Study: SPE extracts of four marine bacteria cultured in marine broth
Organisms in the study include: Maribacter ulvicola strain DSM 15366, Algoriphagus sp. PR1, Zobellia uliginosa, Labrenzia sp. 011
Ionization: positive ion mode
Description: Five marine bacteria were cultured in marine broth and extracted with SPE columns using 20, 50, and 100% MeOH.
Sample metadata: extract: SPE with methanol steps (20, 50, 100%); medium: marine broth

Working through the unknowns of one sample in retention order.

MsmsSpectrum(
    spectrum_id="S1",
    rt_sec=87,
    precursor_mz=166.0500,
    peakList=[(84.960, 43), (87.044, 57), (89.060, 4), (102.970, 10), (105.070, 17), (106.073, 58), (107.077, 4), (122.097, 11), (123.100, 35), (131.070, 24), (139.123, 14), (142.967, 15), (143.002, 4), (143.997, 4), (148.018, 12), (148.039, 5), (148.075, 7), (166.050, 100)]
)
Ion formula probably C8H8NO3+. Some main peaks are unassigned, so the spectrum may be mixed.

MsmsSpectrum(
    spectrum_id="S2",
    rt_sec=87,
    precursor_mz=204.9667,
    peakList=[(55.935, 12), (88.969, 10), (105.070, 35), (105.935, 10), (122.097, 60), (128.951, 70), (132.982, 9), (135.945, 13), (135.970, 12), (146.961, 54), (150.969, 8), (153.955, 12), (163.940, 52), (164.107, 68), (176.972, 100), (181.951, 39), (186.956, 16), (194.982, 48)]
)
Likely iron adduct ion: FeC4H7NO5+. (p = 0.95)

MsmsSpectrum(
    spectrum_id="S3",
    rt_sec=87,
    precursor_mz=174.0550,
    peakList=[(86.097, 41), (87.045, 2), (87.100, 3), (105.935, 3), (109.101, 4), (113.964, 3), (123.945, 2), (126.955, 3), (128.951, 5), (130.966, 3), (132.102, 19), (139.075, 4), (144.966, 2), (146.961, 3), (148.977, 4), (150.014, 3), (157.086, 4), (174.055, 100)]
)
Ion formula probably C10H8NO2+. The call may need more than this one scan.

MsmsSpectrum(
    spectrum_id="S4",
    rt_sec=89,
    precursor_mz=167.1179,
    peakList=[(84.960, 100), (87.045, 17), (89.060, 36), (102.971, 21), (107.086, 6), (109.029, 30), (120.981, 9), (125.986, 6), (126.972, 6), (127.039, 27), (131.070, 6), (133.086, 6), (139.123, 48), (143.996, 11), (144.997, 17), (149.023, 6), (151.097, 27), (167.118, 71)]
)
Ion formula probably C9H15N2O+. The call may need more than this one scan. Some main peaks are unassigned, so the spectrum may be mixed.

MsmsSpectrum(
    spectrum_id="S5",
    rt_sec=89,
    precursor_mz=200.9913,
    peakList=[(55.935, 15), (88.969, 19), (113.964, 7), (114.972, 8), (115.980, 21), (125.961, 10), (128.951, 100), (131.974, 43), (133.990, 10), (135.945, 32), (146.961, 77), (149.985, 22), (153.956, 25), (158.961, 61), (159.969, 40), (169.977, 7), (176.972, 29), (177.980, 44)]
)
Reads as inorganic or metal-containing ion. (p = 0.80)

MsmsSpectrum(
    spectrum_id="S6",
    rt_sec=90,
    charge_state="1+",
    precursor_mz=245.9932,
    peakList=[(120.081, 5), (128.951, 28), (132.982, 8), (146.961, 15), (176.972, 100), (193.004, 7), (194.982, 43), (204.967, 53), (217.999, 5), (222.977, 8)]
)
Reads as inorganic or metal-containing ion. (p = 0.80)

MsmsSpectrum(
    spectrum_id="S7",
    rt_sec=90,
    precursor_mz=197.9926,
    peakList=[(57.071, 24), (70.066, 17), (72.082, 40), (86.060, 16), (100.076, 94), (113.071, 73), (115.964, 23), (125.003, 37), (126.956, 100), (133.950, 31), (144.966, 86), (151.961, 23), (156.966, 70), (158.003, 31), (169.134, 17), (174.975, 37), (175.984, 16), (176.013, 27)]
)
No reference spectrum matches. No confident formula.

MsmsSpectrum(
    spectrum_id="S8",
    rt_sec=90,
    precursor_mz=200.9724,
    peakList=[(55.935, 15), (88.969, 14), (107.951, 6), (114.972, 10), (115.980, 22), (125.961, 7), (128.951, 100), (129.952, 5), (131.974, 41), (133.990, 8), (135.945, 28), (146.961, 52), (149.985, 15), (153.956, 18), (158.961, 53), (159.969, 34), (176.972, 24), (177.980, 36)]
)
Likely iron adduct ion: FeC5H7NO4+. (p = 0.97)

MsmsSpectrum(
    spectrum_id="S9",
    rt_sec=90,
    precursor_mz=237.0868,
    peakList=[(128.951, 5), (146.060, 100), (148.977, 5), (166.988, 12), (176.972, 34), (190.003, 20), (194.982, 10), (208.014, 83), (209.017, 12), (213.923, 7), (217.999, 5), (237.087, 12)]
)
Ion formula probably C11H13N2O4+. Some main peaks are unassigned, so the spectrum may be mixed.

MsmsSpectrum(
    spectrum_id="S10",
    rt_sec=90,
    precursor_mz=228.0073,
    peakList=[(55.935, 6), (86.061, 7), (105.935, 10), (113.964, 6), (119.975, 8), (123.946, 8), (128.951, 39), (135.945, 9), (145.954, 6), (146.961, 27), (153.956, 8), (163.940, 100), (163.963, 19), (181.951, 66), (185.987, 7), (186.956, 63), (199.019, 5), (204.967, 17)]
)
Reads as inorganic or metal-containing ion. (p = 0.80)

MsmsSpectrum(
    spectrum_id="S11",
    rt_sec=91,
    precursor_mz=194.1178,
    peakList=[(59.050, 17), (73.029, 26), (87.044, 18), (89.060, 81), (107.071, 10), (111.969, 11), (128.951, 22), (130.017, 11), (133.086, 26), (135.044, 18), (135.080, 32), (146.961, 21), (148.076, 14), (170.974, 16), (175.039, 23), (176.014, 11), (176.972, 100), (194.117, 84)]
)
Ion formula probably C11H16NO2+.

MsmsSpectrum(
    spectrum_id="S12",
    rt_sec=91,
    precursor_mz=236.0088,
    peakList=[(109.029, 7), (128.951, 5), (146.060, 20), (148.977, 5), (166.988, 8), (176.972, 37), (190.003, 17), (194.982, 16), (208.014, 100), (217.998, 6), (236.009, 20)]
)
Reads as inorganic or metal-containing ion. (p = 0.80)

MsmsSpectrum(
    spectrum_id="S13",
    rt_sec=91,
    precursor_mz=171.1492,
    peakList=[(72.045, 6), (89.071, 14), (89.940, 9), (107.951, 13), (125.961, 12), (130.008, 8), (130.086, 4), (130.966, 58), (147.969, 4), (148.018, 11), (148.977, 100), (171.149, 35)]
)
Ion formula probably C9H19N2O+. Some main peaks are unassigned, so the spectrum may be mixed.

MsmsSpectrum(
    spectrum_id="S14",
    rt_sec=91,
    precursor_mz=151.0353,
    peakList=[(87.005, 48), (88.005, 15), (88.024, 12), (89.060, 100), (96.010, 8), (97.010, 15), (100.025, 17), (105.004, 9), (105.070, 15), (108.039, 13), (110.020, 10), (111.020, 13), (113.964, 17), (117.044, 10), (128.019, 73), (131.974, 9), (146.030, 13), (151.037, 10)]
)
Likely magnesium adduct ion: MgC5H7N2O2+. (p = 0.64)

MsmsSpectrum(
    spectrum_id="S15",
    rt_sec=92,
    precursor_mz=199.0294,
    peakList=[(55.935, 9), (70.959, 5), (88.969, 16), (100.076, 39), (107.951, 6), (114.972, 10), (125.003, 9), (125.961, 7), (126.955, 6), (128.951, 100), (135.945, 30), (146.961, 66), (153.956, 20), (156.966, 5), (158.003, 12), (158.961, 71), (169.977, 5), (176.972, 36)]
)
Reads as inorganic or metal-containing ion. (p = 0.80)
